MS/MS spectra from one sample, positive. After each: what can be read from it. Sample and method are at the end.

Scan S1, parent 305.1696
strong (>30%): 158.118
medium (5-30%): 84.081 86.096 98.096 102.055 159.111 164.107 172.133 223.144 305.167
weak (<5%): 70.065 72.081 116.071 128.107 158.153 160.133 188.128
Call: Ion C13H25N2O6+, likely [M+H]+ of C13H24N2O6; structure open. Likely class: Carboxylic acids and derivatives. Confidence 0.81. Elutes at 0.5 min.
Assigned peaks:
  305.167 precursor
  223.144 C12H19N2O2+ (loss of CH6O4)
  172.133 C9H18NO2+
  164.107 C10H14NO+
  160.133 C8H18NO2+
  158.153 C9H20NO+
  158.118 C8H16NO2+
  128.107 C7H14NO+
  102.055 C4H8NO2+
  98.096 C6H12N+
  86.096 C5H12N+
  84.081 C5H10N+
  72.081 C4H10N+

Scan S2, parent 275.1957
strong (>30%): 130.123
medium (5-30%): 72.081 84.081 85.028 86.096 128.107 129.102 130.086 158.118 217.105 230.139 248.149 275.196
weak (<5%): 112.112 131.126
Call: Ion C13H27N2O4+, likely [M+H]+ of C13H26N2O4; structure open. Likely class: Carboxylic acids and derivatives. Confidence 0.86. Elutes at 0.5 min.
Assigned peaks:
  275.196 precursor
  230.139 C11H20NO4+ (loss of C2H7N)
  158.118 C8H16NO2+
  130.123 C7H16NO+
  130.086 C6H12NO2+
  129.102 C6H13N2O+
  128.107 C7H14NO+
  86.096 C5H12N+
  85.028 C4H5O2+
  84.081 C5H10N+
  72.081 C4H10N+

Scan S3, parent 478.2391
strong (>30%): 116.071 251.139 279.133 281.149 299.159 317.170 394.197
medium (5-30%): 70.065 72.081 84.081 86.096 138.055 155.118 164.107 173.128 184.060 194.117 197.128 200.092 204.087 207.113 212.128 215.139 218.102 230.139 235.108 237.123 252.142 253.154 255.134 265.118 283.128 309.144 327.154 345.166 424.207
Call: Ion C20H36N3O10+, likely [M+H]+ of C20H35N3O10; structure open. Confidence 0.79. Elutes at 0.5 min.
Assigned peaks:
  424.207 C20H30N3O7+ (loss of 3 H2O)
  394.197 C19H28N3O6+ (loss of CH8O4)
  345.166 C15H25N2O7+
  327.154 C15H23N2O6+
  317.170 C14H25N2O6+
  299.159 C14H23N2O5+
  283.128 C13H19N2O5+
  281.149 C14H21N2O4+
  255.134 C12H19N2O4+
  253.154 C13H21N2O3+
  251.139 C13H19N2O3+
  237.123 C12H17N2O3+
  235.108 C12H15N2O3+
  230.139 C11H20NO4+
  218.102 C9H16NO5+
  215.139 C10H19N2O3+
  212.128 C11H18NO3+
  207.113 C11H15N2O2+
  204.087 C8H14NO5+
  200.092 C9H14NO4+
  197.128 C10H17N2O2+
  194.117 C11H16NO2+
  184.060 C8H10NO4+
  173.128 C8H17N2O2+
  164.107 C10H14NO+
  155.118 C8H15N2O+
  138.055 C7H8NO2+
  116.071 C5H10NO2+
  86.096 C5H12N+
  84.081 C5H10N+
  72.081 C4H10N+
  70.065 C4H8N+
Possible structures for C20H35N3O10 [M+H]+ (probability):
  CC(C)CC(NC(=O)C(CO)NCC(=O)C(O)C(O)C(O)CO)C(=O)N1CCCC1C(=O)O (in silico): 0.07
  CCC(C)C(NC(=O)C(CO)NCC(=O)C(O)C(O)C(O)CO)C(=O)N1CCCC1C(=O)O (in silico): 0.03
  none of these: 0.90

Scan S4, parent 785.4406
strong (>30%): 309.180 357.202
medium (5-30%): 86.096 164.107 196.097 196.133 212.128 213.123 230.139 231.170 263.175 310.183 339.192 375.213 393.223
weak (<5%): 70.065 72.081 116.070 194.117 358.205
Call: Low-mass fragments fit 164.107 C10H14NO+, 86.096 C5H12N+. Commonly read as 86.096 (leucine or isoleucine immonium), though other structures fit. No formula scored well. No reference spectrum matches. Elutes at 0.6 min.

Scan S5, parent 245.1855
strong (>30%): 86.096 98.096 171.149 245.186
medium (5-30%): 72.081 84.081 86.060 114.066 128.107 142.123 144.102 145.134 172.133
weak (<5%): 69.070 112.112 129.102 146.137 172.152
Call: Ion C12H25N2O3+, likely [M+H]+ of C12H24N2O3; structure open. Confidence 0.86. Elutes at 0.5 min.
Assigned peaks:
  245.186 precursor
  172.133 C9H18NO2+ (loss of C3H7NO)
  171.149 C9H19N2O+ (loss of C3H6O2)
  145.134 C7H17N2O+
  144.102 C7H14NO2+
  142.123 C8H16NO+
  128.107 C7H14NO+
  112.112 C7H14N+
  98.096 C6H12N+
  86.096 C5H12N+
  86.060 C4H8NO+
  84.081 C5H10N+
  72.081 C4H10N+

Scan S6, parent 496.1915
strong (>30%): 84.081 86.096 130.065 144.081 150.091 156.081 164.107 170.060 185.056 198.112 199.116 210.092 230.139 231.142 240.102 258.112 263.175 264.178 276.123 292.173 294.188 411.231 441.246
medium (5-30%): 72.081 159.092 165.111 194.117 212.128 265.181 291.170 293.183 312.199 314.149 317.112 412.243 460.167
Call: Ion C22H30N3O10+, likely [M+H]+ of C22H29N3O10; structure open. Confidence 0.90. Elutes at 0.6 min.
Assigned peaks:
  317.112 C16H17N2O5+
  314.149 C17H20N3O3+
  291.170 C16H23N2O3+
  276.123 C15H18NO4+
  263.175 C15H23N2O2+
  258.112 C15H16NO3+
  240.102 C15H14NO2+
  230.139 C11H20NO4+
  212.128 C11H18NO3+
  210.092 C14H12NO+
  198.112 C10H16NO3+
  194.117 C11H16NO2+
  185.056 C7H9N2O4+
  170.060 C11H8NO+
  164.107 C10H14NO+
  159.092 C10H11N2+
  156.081 C11H10N+
  150.091 C9H12NO+
  144.081 C10H10N+
  130.065 C9H8N+
  86.096 C5H12N+
  84.081 C5H10N+
  72.081 C4H10N+
Possible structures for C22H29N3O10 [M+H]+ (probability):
  NC(Cc1cn(C2OC(CO)C(O)C(O)C2O)c2ccccc12)C(=O)NC(CCC(=O)O)C(=O)O (in silico): 0.11
  none of these: 0.89

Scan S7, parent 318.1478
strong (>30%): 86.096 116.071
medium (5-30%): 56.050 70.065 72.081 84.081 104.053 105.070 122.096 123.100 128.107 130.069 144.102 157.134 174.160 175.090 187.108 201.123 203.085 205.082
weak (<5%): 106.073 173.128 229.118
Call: [M+H]+ of C13H23N3O4S; a weak lead is Met-Ala-Pro, CSCCC(N)C(=O)NC(C)C(=O)N1CCCC1C(=O)O or something close to it. Confidence 0.60. Elutes at 0.5 min.
Assigned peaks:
  203.085 C8H15N2O2S+
  201.123 C9H17N2O3+
  187.108 C8H15N2O3+
  175.090 C7H15N2OS+
  174.160 C8H20N3O+
  173.128 C8H17N2O2+
  157.134 C8H17N2O+
  144.102 C7H14NO2+
  130.069 C6H12NS+
  128.107 C7H14NO+
  122.096 C8H12N+
  116.071 C5H10NO2+
  105.070 C8H9+
  104.053 C4H10NS+
  86.096 C5H12N+
  84.081 C5H10N+
  72.081 C4H10N+
  70.065 C4H8N+
  56.050 C3H6N+
Possible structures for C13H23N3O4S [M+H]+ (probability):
  Met-Ala-Pro, CSCCC(N)C(=O)NC(C)C(=O)N1CCCC1C(=O)O: 0.60
  none of these: 0.40

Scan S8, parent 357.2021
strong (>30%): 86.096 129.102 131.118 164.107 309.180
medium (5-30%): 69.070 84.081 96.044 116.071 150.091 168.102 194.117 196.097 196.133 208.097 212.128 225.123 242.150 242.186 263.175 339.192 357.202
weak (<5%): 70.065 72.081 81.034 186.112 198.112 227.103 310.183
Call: Ion formula probably C17H29N2O6+. Confidence 0.67. Elutes at 0.5 min.
Assigned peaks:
  357.202 precursor
  339.192 C17H27N2O5+ (loss of H2O)
  309.180 C16H25N2O4+ (loss of CH4O2)
  263.175 C15H23N2O2+ (loss of C2H6O4)
  225.123 C11H17N2O3+
  212.128 C11H18NO3+
  208.097 C11H14NO3+
  196.133 C11H18NO2+
  196.097 C10H14NO3+
  194.117 C11H16NO2+
  186.112 C9H16NO3+
  168.102 C9H14NO2+
  164.107 C10H14NO+
  150.091 C9H12NO+
  131.118 C6H15N2O+
  129.102 C6H13N2O+
  116.071 C5H10NO2+
  96.044 C5H6NO+
  86.096 C5H12N+
  84.081 C5H10N+
  69.070 C5H9+

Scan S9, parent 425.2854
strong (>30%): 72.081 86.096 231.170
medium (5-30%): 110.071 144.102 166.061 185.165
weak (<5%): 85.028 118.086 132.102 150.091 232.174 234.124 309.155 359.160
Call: Low-mass fragments fit 144.102 C7H14NO2+, 110.071 C5H8N3+, 86.096 C5H12N+, 72.081 C4H10N+. Commonly read as 86.096 (leucine or isoleucine immonium), though other structures fit. No formula scored well. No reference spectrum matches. Elutes at 0.5 min.

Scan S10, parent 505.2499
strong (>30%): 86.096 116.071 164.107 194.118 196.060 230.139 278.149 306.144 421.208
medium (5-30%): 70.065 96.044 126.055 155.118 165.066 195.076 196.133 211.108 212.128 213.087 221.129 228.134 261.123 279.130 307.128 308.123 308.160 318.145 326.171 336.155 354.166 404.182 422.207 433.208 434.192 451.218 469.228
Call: Ion formula probably C21H37N4O10+. Confidence 0.64. Elutes at 0.5 min.
Assigned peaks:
  469.228 C21H33N4O8+ (loss of 2 H2O)
  451.218 C21H31N4O7+ (loss of 3 H2O)
  434.192 C21H28N3O7+ (loss of H9NO3)
  404.182 C20H26N3O6+
  354.166 C16H24N3O6+
  336.155 C18H24O6+•
  326.171 C15H24N3O5+
  318.145 C18H22O5+•
  308.160 C15H22N3O4+
  279.130 C9H19N4O6+
  278.149 C14H20N3O3+
  261.123 C14H17N2O3+
  230.139 C11H20NO4+
  228.134 C10H18N3O3+
  221.129 C12H17N2O2+
  213.087 C9H13N2O4+
  212.128 C11H18NO3+
  211.108 C10H15N2O3+
  196.133 C11H18NO2+
  196.060 C9H10NO4+
  195.076 C9H11N2O3+
  194.118 C11H16NO2+
  165.066 C8H9N2O2+
  164.107 C10H14NO+
  155.118 C8H15N2O+
  126.055 C6H8NO2+
  116.071 C5H10NO2+
  96.044 C5H6NO+
  86.096 C5H12N+
  70.065 C4H8N+

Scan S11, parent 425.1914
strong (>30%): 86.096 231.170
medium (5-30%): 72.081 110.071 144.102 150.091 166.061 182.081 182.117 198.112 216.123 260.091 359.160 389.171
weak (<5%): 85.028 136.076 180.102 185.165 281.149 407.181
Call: Ion C20H29N2O8+, likely [M+H]+ of C20H28N2O8; structure open. A better scan would help confirm this. Confidence 0.71. Elutes at 0.5 min.
Assigned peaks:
  407.181 C20H27N2O7+ (loss of H2O)
  389.171 C20H25N2O6+ (loss of 2 H2O)
  359.160 C19H23N2O5+ (loss of CH6O3)
  281.149 C14H21N2O4+
  260.091 C14H14NO4+
  231.170 C11H23N2O3+
  216.123 C10H18NO4+
  198.112 C10H16NO3+
  185.165 C10H21N2O+
  182.117 C10H16NO2+
  182.081 C9H12NO3+
  180.102 C10H14NO2+
  150.091 C9H12NO+
  144.102 C7H14NO2+
  136.076 C8H10NO+
  86.096 C5H12N+
  85.028 C4H5O2+
  72.081 C4H10N+

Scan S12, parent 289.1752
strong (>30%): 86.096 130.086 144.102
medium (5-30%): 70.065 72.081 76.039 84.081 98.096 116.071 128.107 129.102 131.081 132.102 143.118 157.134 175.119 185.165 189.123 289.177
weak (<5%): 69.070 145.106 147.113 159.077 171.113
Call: Ion C13H25N2O5+, likely [M+H]+ of C13H24N2O5; structure open. Confidence 0.73. Elutes at 0.5 min.
Assigned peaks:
  289.177 precursor
  189.123 C8H17N2O3+
  185.165 C10H21N2O+
  159.077 C6H11N2O3+
  157.134 C8H17N2O+
  144.102 C7H14NO2+
  143.118 C7H15N2O+
  132.102 C6H14NO2+
  131.081 C5H11N2O2+
  130.086 C6H12NO2+
  129.102 C6H13N2O+
  128.107 C7H14NO+
  116.071 C5H10NO2+
  98.096 C6H12N+
  86.096 C5H12N+
  84.081 C5H10N+
  76.039 C2H6NO2+
  72.081 C4H10N+
  70.065 C4H8N+
  69.070 C5H9+

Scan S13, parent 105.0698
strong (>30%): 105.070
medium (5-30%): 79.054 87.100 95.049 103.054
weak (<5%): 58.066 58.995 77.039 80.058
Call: Ion formula C8H9+; adduct and structure open. A better scan would help confirm this. Elutes at 0.5 min.

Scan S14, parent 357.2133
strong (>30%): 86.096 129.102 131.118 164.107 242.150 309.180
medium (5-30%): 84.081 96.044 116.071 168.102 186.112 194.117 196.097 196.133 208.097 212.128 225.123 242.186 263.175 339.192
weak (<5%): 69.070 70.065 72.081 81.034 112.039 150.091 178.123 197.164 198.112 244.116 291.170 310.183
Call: Ion formula probably C16H29N4O5+. A better scan would help confirm this. Confidence 0.90. Elutes at 0.5 min.
Assigned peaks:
  263.175 C15H23N2O2+ (loss of CH6N2O3)
  242.186 C12H24N3O2+
  242.150 C11H20N3O3+
  225.123 C11H17N2O3+
  212.128 C11H18NO3+
  208.097 C11H14NO3+
  198.112 C10H16NO3+
  196.133 C11H18NO2+
  196.097 C10H14NO3+
  194.117 C11H16NO2+
  186.112 C9H16NO3+
  168.102 C9H14NO2+
  164.107 C10H14NO+
  150.091 C9H12NO+
  131.118 C6H15N2O+
  129.102 C6H13N2O+
  116.071 C5H10NO2+
  96.044 C5H6NO+
  86.096 C5H12N+
  84.081 C5H10N+
  72.081 C4H10N+
  69.070 C5H9+

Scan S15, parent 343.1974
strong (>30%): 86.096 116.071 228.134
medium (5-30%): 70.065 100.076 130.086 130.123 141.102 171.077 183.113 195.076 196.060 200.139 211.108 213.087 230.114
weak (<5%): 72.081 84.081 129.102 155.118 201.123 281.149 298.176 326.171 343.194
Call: [M+H]+ of C15H26N4O5; a weak lead is Leu-Asn-Pro, CC(C)CC(N)C(=O)NC(CC(N)=O)C(=O)N1CCCC1C(=O)O or something close to it. Likely class: Polypeptides. Confidence 0.52. Elutes at 0.5 min.
Assigned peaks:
  343.194 precursor
  230.114 C9H16N3O4+
  228.134 C10H18N3O3+
  213.087 C9H13N2O4+
  211.108 C10H15N2O3+
  201.123 C9H17N2O3+
  200.139 C9H18N3O2+
  196.060 C9H10NO4+
  195.076 C9H11N2O3+
  183.113 C9H15N2O2+
  171.077 C7H11N2O3+
  141.102 C7H13N2O+
  130.123 C7H16NO+
  130.086 C6H12NO2+
  129.102 C6H13N2O+
  116.071 C5H10NO2+
  100.076 C5H10NO+
  86.096 C5H12N+
  84.081 C5H10N+
  72.081 C4H10N+
  70.065 C4H8N+
Possible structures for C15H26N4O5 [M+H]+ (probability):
  Leu-Asn-Pro, CC(C)CC(N)C(=O)NC(CC(N)=O)C(=O)N1CCCC1C(=O)O: 0.52
  Ile-Asn-Pro, CCC(C)C(N)C(=O)NC(CC(N)=O)C(=O)N1CCCC1C(=O)O: 0.08
  none of these: 0.40

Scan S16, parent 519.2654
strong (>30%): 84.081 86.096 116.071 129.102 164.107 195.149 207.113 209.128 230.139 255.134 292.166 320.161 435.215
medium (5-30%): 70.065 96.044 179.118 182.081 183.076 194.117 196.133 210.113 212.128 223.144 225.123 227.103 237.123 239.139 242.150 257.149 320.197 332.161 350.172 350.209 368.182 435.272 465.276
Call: Ion formula probably C22H39N4O10+. Another ion of the same compound would help confirm this. Confidence 0.74. Elutes at 0.5 min.
Assigned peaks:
  435.272 C20H39N2O8+ (loss of C2N2O2)
  368.182 C17H26N3O6+
  350.172 C19H26O6+•
  332.161 C19H24O5+•
  320.197 C17H26N3O3+
  320.161 C18H24O5+•
  292.166 C15H22N3O3+
  257.149 C12H21N2O4+
  255.134 C12H19N2O4+
  242.150 C11H20N3O3+
  239.139 C12H19N2O3+
  237.123 C12H17N2O3+
  230.139 C11H20NO4+
  227.103 C10H15N2O4+
  225.123 C11H17N2O3+
  223.144 C12H19N2O2+
  212.128 C11H18NO3+
  210.113 C11H16NO3+
  209.128 C11H17N2O2+
  207.113 C11H15N2O2+
  196.133 C11H18NO2+
  195.149 C11H19N2O+
  194.117 C11H16NO2+
  183.076 C8H11N2O3+
  182.081 C9H12NO3+
  179.118 C10H15N2O+
  164.107 C10H14NO+
  129.102 C6H13N2O+
  116.071 C5H10NO2+
  96.044 C5H6NO+
  86.096 C5H12N+
  84.081 C5H10N+
  70.065 C4H8N+

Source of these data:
Species: Homo sapiens
Mass spectrometer: Q Exactive
Study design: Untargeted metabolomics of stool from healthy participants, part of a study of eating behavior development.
Run details: method: C18 RP-UHPLC, Q Exactive, positive mode; extract: ethanol-water (9:1); clinical group: healthy; material: stool
Data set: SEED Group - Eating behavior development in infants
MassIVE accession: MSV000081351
